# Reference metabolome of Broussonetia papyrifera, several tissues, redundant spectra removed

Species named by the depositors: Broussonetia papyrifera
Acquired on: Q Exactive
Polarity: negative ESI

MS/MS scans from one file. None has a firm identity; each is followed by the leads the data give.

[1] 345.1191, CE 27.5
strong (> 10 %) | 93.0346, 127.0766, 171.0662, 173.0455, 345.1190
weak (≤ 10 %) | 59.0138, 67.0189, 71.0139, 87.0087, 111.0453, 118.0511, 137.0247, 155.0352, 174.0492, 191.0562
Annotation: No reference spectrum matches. No confident formula. By mass alone: 155.0352 C7H7O4-, 127.0766 C7H11O2-, 93.0346 C6H5O-, 59.0138 C2H3O2-. Commonly read as 93.0346 (phenolate), though other structures fit.

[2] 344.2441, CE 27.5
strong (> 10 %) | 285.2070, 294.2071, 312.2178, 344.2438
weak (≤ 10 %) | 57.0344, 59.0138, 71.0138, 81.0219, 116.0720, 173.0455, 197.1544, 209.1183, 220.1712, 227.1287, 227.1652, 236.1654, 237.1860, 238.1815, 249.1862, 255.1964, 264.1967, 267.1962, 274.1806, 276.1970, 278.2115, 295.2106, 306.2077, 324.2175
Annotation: Likely formula C18H35NO5 ([M-H]-, ion C18H34NO5-).

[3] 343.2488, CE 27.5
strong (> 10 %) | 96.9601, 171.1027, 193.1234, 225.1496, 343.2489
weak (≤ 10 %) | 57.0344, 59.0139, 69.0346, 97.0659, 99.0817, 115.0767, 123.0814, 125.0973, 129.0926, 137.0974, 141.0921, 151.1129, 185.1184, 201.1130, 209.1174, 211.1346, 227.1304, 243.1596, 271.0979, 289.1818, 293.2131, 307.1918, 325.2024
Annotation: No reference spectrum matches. No confident formula. By mass alone: 171.1027 C9H15O3-, 151.1129 C10H15O-, 141.0921 C8H13O2-, 129.0926 C7H13O2-, 125.0973 C8H13O-, 115.0767 C6H11O2-, 99.0817 C6H11O-, 97.0659 C6H9O-, 59.0139 C2H3O2-.

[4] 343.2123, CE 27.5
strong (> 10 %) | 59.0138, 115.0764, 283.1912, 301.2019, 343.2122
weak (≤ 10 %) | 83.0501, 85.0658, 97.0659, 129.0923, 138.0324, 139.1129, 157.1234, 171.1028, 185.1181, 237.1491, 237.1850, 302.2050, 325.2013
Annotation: Composition C18H31O6-; not identified further.

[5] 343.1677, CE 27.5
strong (> 10 %) | 59.0139 [C2H3O2-], 71.0338, 71.0370, 83.0502 [C5H7O-], 109.0656 [C7H9O-], 199.0967, 287.1652, 289.1814 [C18H25O3- (H3ClO lost)], 305.1764, 307.1915 [C18H27O4- (HCl lost)], 308.1939, 312.6591
weak (≤ 10 %) | 55.0743, 171.1024 [C9H15O3-], 187.0983 [C9H15O4-]
Annotation: Best ion formula, uncertain: C18H28ClO4-.

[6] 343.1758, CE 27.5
strong (> 10 %) | 59.0138 [C2H3O2-], 71.0138 [C3H3O2-], 171.1026 [C9H15O3-], 201.1133 [C10H17O4-], 215.1289 [C11H19O4-], 221.1181 [C13H17O3-], 239.1288 [C13H19O4-], 325.2016, 343.1752 [C17H27O7- (precursor)]
weak (≤ 10 %) | 73.0294, 83.0502 [C5H7O-], 95.0502 [C6H7O-], 97.0660, 109.0660, 111.0455, 165.1283, 167.1442, 177.1288 [C12H17O-], 195.1386, 203.1079, 209.1181, 211.1329, 222.1217, 240.1321, 271.1545, 289.1802, 301.2021, 307.1909
Annotation: Likely formula C17H28O7 ([M-H]-, ion C17H27O7-).

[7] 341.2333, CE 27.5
strong (> 10 %) | 97.0659 [C6H9O-], 193.1234 [C12H17O2-], 225.1496 [C13H21O3-], 341.2332 [C19H33O5- (precursor)]
weak (≤ 10 %) | 59.0138 [C2H3O2-], 69.0345 [C4H5O-], 71.0137, 83.0503 [C5H7O-], 84.0218, 97.0298, 99.0452, 121.1025, 125.0974 [C8H13O-], 137.0972 [C9H13O-], 149.1336, 165.1284 [C11H17O-], 171.1026 [C9H15O3-], 175.1130 [C12H15O-], 177.1288, 194.1265, 197.1542, 211.1338 [C12H19O3-], 221.1188, 226.1530, 243.1598, 244.1639, 253.1445 [C14H21O4- (C5H12O lost)], 291.1965
Annotation: A weak lead: FA 18:2;O3 methyl ester, C19H34O5, [M-H]-.

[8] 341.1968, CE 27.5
strong (> 10 %) | 59.0138 [C2H3O2-], 71.0138 [C3H3O2-], 81.0345 [C5H5O-], 89.0245 [C3H5O3-], 97.0295 [C5H5O2-], 97.0658 [C6H9O-], 109.0659 [C7H9O-], 163.1128 [C11H15O-], 181.1237 [C11H17O2-], 199.0974 [C10H15O4-], 207.1025 [C12H15O3-], 225.1135 [C12H17O4-]
weak (≤ 10 %) | 73.0294 [C3H5O2-], 83.0501 [C5H7O-], 85.0293 [C4H5O2-], 101.0249 [C4H5O3-], 107.0502 [C7H7O-], 113.0248 [C5H5O3-], 121.0661 [C8H9O-], 125.0612 [C7H9O2-], 135.0822 [C9H11O-], 137.0963, 164.8679, 171.1031 [C9H15O3-], 179.0565 [C6H11O6-], 208.1067, 323.7679
Annotation: Likely formula C18H30O6 ([M-H]-, ion C18H29O6-).
